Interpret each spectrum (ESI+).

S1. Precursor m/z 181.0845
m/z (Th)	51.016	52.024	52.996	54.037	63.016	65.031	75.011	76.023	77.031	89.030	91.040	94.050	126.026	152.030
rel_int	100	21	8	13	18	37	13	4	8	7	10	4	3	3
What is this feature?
Best ion formula, uncertain: C10H13O3+. Much of the strong signal is not assigned to this ion. tR 1.1 min.

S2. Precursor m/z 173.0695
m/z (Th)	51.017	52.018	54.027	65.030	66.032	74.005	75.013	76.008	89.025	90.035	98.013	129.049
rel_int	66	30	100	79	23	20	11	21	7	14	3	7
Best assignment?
Best ion formula, uncertain: C10H9N2O+. A better scan would help confirm this. Much of the strong signal is not assigned to this ion. tR 1.0 min.

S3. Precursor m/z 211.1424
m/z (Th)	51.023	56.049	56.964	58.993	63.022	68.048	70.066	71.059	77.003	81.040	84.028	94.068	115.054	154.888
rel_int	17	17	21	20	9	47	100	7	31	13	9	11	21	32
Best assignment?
Likely formula C11H18N2O2 ([M+H]+, ion C11H19N2O2+). Estimated probability 0.79. tR 1.2 min.
Candidates for C11H18N2O2 [M+H]+, with the chance of each: Cyclo(proline-leucine), CC(C)CC1NC(=O)C2CCCN2C1=O, p=19% | none of these, p=81%
Assigned peaks: 115.054 C9H7+ | 71.059 C3H7N2+ | 70.066 C4H8N+ | 68.048 C4H6N+ | 63.022 C5H3+ | 56.049 C3H6N+ | 51.023 C4H3+

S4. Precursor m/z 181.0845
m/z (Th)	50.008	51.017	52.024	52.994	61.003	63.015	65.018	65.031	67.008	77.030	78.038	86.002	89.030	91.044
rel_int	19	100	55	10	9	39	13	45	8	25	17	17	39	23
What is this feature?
Best ion formula, uncertain: C10H13O3+. Much of the strong signal is not assigned to this ion. tR 1.0 min.

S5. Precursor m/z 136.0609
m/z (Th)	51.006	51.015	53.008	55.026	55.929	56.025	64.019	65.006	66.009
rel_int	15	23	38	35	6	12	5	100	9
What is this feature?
Best ion formula, uncertain: C5H6N5+. A better scan would help confirm this. Much of the strong signal is not assigned to this ion. tR 1.1 min.

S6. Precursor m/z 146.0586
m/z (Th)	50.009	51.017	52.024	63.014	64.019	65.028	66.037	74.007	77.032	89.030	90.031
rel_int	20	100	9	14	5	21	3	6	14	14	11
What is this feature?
Composition C9H8NO+; not identified further. Much of the strong signal is not assigned to this ion. tR 1.0 min.

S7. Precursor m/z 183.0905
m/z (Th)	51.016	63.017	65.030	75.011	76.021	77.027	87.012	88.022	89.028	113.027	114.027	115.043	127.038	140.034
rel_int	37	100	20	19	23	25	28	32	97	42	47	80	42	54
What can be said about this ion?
Best ion formula, uncertain: C12H11N2+. A better scan would help confirm this. Much of the strong signal is not assigned to this ion. tR 1.1 min.

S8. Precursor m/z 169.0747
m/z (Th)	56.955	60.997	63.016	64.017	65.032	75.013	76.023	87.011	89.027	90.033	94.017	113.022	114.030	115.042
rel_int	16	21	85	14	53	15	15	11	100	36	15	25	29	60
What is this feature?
Composition C11H9N2+; not identified further. A better scan would help confirm this. Much of the strong signal is not assigned to this ion. tR 1.1 min.

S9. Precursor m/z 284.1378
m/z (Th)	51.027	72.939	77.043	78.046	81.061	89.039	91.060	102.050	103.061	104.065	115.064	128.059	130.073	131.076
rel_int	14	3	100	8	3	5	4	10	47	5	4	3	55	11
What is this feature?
Composition C16H18N3O2+; not identified further. Much of the strong signal is not assigned to this ion. tR 1.2 min.

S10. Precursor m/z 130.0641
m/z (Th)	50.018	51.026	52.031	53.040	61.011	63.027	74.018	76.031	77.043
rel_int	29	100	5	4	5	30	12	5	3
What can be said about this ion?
Composition C9H8N+; not identified further. A better scan would help confirm this. Much of the strong signal is not assigned to this ion. tR 1.2 min.

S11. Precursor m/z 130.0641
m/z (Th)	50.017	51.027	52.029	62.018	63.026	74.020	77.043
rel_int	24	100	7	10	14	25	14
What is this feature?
Composition C9H8N+; not identified further. Much of the strong signal is not assigned to this ion. tR 1.2 min.

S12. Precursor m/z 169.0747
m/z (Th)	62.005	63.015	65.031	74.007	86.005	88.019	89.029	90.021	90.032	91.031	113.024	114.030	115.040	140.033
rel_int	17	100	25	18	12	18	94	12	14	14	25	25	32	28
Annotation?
Composition C11H9N2+; not identified further. A better scan would help confirm this. Much of the strong signal is not assigned to this ion. tR 1.1 min.

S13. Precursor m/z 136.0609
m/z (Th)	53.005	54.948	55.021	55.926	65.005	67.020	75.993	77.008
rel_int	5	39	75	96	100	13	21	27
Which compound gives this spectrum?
Best ion formula, uncertain: C5H6N5+. Much of the strong signal is not assigned to this ion. tR 1.1 min.

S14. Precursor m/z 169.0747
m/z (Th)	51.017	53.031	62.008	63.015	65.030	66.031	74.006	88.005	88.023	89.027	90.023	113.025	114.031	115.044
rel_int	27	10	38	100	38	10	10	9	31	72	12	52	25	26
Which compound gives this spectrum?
Composition C11H9N2+; not identified further. A better scan would help confirm this. Much of the strong signal is not assigned to this ion. tR 1.1 min.

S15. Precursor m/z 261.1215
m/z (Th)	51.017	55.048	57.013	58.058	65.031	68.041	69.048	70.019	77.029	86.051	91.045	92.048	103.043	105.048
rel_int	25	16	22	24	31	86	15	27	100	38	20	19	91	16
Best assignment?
Best ion formula, uncertain: C14H17N2O3+. A better scan would help confirm this. Much of the strong signal is not assigned to this ion. tR 1.0 min.

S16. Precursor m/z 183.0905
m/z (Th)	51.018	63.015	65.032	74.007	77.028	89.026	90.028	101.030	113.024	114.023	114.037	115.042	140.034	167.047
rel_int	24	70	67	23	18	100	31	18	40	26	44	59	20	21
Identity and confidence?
Best ion formula, uncertain: C12H11N2+. A better scan would help confirm this. Much of the strong signal is not assigned to this ion. tR 1.1 min.

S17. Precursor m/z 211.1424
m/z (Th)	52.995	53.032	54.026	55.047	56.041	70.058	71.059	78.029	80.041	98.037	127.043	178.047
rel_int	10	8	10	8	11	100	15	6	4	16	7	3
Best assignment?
Composition C11H19N2O2+; not identified further. A better scan would help confirm this. Much of the strong signal is not assigned to this ion. tR 1.2 min.

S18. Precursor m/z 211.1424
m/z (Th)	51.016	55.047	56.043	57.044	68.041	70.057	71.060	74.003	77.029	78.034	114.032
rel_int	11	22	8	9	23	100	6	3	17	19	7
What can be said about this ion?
Best ion formula, uncertain: C11H19N2O2+. A better scan would help confirm this. Much of the strong signal is not assigned to this ion. tR 1.2 min.

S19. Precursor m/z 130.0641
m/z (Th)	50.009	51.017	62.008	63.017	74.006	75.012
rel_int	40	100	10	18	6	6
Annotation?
Best ion formula, uncertain: C9H8N+. Much of the strong signal is not assigned to this ion. tR 1.2 min.

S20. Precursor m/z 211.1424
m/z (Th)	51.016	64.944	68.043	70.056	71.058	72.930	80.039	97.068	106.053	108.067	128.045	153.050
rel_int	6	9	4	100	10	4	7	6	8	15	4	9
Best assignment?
Best ion formula, uncertain: C11H19N2O2+. A better scan would help confirm this. Much of the strong signal is not assigned to this ion. tR 1.1 min.

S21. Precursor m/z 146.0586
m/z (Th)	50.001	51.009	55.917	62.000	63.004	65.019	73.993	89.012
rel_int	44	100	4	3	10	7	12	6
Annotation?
Best ion formula, uncertain: C9H8NO+. Estimated probability 0.53. tR 1.0 min.
Assigned peaks: 50.001 C3N+

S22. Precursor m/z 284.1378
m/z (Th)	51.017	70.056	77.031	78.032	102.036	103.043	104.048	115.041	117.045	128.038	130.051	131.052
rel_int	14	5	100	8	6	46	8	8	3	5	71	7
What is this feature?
Composition C16H18N3O2+; not identified further. A better scan would help confirm this. Estimated probability 0.98. tR 1.2 min.

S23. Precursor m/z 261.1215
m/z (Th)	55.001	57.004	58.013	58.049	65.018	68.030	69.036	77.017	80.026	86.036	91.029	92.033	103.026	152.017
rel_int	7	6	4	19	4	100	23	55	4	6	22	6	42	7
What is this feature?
Composition C14H17N2O3+; not identified further. A better scan would help confirm this. Much of the strong signal is not assigned to this ion. tR 1.0 min.

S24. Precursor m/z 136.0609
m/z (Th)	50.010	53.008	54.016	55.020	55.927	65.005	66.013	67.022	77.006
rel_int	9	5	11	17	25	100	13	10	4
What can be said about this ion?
Best ion formula, uncertain: C5H6N5+. A better scan would help confirm this. Much of the strong signal is not assigned to this ion. tR 1.1 min.

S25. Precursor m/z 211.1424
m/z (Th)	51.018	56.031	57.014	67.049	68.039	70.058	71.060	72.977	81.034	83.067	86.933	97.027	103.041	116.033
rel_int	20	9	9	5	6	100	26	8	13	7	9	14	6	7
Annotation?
Composition C11H19N2O2+; not identified further. A better scan would help confirm this. Much of the strong signal is not assigned to this ion. tR 1.2 min.

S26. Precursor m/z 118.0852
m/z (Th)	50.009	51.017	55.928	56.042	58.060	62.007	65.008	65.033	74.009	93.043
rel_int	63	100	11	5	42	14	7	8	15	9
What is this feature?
Composition C5H12NO2+; not identified further. A better scan would help confirm this. Much of the strong signal is not assigned to this ion. tR 1.2 min.

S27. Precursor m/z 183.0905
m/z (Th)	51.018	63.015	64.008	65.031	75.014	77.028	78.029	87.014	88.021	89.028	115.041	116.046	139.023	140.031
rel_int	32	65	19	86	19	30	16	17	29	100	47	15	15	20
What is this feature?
Best ion formula, uncertain: C12H11N2+. A better scan would help confirm this. Much of the strong signal is not assigned to this ion. tR 1.1 min.

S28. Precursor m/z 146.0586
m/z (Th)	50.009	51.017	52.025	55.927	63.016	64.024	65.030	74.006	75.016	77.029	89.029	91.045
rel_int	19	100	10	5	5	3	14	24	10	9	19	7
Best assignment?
Composition C9H8NO+; not identified further. Much of the strong signal is not assigned to this ion. tR 1.0 min.

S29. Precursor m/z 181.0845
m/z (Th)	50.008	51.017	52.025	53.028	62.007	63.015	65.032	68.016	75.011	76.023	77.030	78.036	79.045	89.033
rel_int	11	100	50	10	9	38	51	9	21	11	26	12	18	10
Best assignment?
Best ion formula, uncertain: C10H13O3+. Much of the strong signal is not assigned to this ion. tR 1.1 min.

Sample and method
Species: Antarctic bacteria
MS platform: Agilent QTOF
Study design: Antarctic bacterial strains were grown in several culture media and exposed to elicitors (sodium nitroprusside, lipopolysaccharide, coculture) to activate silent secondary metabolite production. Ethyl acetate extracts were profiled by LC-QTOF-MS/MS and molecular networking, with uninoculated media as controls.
Treatment: lipopolysaccharide (LPS)
Medium: CGA
Study: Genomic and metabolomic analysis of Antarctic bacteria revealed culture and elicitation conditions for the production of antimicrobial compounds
Tags: Metabolome, Antarctic, Bacteria
